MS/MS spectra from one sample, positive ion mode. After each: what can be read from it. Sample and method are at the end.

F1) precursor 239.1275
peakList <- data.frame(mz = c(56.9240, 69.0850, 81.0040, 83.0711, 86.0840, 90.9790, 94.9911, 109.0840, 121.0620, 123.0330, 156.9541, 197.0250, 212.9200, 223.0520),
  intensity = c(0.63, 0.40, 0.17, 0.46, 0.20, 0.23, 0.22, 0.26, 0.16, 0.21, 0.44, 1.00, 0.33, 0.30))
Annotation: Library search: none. No confident formula. RT = 110 s

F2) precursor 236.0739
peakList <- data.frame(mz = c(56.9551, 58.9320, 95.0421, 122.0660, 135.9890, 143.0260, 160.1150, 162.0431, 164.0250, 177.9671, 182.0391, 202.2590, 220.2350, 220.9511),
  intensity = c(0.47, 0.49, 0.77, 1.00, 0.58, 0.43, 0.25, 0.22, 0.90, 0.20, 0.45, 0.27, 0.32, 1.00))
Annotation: Composition C12H14NO2S+; not identified further. A better scan would help confirm this. Some main peaks are unassigned, so the spectrum may be mixed. RT = 110 s

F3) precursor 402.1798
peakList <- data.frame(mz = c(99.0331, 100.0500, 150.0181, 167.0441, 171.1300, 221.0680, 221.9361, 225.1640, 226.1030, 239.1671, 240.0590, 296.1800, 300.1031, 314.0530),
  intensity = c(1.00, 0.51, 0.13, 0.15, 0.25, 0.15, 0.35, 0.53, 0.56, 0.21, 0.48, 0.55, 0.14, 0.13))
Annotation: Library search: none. No confident formula. RT = 110 s

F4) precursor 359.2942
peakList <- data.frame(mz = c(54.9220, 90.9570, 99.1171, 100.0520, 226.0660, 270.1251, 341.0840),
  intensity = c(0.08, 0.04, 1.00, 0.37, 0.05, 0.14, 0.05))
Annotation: Best ion formula, uncertain: C24H39O2+. RT = 110 s.
Peaks:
99.1171 = C7H15+

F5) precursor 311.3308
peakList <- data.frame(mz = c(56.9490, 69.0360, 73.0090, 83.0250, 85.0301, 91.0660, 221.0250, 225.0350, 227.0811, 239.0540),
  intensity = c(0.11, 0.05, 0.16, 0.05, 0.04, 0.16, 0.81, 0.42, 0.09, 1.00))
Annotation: Reads as siloxane background ion. A better scan would help confirm this. RT = 110 s

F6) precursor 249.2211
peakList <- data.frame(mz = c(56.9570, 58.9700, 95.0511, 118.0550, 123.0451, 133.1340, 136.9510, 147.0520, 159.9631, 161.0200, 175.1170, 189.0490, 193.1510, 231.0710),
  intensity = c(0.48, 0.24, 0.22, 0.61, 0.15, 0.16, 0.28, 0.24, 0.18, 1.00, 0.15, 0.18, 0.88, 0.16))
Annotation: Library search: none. No confident formula. RT = 109 s

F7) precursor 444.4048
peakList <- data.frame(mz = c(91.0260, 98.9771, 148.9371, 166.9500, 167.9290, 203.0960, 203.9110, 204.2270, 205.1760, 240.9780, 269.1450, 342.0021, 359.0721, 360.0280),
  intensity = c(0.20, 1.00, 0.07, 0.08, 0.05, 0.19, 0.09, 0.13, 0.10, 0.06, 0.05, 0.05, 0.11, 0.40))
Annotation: Composition C26H54NO4+; not identified further. A better scan would help confirm this. Some main peaks are unassigned, so the spectrum may be mixed. RT = 111 s

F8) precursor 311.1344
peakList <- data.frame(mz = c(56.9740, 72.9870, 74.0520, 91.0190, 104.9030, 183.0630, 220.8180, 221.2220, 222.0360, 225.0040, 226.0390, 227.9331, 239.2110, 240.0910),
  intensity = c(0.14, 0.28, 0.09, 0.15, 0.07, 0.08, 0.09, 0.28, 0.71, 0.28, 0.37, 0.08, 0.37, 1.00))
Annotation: Reads as siloxane background ion. A better scan would help confirm this. RT = 110 s

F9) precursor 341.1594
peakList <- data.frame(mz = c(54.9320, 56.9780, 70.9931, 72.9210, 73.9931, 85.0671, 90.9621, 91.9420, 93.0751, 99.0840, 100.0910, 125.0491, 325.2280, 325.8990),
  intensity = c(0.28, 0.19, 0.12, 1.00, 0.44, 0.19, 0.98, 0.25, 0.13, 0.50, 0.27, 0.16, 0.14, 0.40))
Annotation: Best ion formula, uncertain: C17H25O7+. This ion alone may not settle the call. Some main peaks are unassigned, so the spectrum may be mixed. RT = 111 s

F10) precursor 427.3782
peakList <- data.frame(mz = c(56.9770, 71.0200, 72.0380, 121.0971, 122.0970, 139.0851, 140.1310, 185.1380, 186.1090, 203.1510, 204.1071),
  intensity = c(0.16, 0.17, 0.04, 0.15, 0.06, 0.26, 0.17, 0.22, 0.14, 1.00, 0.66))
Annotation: Composition C26H51O4+; not identified further. A better scan would help confirm this. Some main peaks are unassigned, so the spectrum may be mixed. RT = 110 s

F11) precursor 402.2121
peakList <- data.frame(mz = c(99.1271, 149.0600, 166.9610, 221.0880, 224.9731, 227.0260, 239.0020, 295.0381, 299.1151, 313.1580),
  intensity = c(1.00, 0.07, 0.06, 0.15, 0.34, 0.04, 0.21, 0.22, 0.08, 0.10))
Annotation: Reads as siloxane background ion. A better scan would help confirm this. RT = 110 s

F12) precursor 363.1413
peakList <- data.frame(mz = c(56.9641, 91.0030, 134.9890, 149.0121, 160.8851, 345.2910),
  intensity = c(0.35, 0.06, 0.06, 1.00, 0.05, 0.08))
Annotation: Best ion formula, uncertain: C17H24NaO7+. This ion alone may not settle the call. Some main peaks are unassigned, so the spectrum may be mixed. RT = 110 s

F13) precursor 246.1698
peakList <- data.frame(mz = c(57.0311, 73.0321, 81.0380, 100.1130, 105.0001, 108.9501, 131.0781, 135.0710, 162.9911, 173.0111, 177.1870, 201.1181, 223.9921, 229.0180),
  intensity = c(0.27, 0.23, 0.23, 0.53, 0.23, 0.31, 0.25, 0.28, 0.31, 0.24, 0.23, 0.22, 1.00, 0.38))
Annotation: Best ion formula, uncertain: C12H24NO4+. Some main peaks are unassigned, so the spectrum may be mixed. RT = 111 s

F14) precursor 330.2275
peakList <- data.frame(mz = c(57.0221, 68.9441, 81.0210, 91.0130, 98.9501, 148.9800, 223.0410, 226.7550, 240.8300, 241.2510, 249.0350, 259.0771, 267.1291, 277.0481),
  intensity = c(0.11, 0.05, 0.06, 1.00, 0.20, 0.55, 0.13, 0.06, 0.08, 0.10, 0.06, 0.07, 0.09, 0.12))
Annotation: Best ion formula, uncertain: C17H32NO5+. Some main peaks are unassigned, so the spectrum may be mixed. RT = 111 s

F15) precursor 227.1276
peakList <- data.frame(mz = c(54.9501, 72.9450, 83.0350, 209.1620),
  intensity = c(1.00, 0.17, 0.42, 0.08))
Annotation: Composition C12H19O4+; not identified further. A better scan would help confirm this. Some main peaks are unassigned, so the spectrum may be mixed. RT = 110 s

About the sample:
Sample origin: Homo sapiens
MS platform: Orbitrap Eclipse
Method: MS/MS in quadrupole linear ion trap
Material: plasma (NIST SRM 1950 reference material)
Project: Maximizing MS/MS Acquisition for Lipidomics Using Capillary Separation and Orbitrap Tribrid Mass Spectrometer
